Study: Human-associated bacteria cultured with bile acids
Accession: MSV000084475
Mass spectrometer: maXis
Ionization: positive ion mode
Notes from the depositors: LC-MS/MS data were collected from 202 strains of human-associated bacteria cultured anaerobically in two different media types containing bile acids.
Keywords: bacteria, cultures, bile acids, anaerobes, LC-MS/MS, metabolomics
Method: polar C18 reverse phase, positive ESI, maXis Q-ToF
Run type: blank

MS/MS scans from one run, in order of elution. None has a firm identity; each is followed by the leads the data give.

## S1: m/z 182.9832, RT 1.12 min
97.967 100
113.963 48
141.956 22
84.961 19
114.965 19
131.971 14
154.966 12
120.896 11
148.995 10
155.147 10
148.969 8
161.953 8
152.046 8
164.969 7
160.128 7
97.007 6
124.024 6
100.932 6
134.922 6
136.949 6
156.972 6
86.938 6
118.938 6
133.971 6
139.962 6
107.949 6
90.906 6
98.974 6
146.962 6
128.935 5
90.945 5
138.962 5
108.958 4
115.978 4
Likely inorganic or metal-containing ion.

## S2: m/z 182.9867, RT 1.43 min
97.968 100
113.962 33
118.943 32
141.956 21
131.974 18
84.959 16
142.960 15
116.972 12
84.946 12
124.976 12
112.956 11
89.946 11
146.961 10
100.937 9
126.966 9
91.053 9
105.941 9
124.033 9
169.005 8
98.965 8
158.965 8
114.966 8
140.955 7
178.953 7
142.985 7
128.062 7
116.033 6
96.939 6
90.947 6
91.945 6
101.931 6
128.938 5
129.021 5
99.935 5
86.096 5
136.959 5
Likely inorganic or metal-containing ion.

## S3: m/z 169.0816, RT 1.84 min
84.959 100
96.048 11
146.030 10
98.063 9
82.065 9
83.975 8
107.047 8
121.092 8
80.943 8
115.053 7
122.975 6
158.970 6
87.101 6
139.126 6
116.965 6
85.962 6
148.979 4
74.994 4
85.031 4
Formula: undetermined. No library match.

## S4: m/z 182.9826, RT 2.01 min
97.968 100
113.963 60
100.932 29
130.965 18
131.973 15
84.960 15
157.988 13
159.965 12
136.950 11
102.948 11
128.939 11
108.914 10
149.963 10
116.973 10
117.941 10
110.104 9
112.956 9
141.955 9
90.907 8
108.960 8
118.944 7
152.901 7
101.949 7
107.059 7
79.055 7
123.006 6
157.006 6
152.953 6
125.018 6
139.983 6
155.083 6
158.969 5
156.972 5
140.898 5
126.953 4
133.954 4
Likely inorganic or metal-containing ion.

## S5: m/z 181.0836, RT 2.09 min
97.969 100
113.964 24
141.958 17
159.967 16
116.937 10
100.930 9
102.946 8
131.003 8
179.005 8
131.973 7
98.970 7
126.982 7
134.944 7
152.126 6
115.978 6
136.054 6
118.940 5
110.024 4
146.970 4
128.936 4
Likely inorganic or metal-containing ion.

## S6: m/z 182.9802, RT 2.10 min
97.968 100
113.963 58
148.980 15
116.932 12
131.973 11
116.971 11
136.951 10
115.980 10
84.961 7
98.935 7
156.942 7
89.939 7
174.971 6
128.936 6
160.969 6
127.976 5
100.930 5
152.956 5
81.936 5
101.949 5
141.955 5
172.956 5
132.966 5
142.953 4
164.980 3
Likely inorganic or metal-containing ion.

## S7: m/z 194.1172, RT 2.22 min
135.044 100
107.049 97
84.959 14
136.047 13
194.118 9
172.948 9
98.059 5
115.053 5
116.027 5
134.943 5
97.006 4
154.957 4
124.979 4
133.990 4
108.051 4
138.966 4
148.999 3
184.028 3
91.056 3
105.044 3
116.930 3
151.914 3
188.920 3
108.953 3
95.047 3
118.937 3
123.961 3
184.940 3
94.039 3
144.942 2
Composition C11H16NO2+; not identified further. A better scan would help confirm this.
Assigned peaks: 98.059 C5H8NO+; 107.049 C7H7O+; 135.044 C8H7O2+; 194.118 C11H16NO2+ (precursor)

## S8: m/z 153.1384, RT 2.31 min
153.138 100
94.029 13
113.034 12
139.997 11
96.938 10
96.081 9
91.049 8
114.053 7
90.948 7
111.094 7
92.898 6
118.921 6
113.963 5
Tentative composition C9H17N2+.
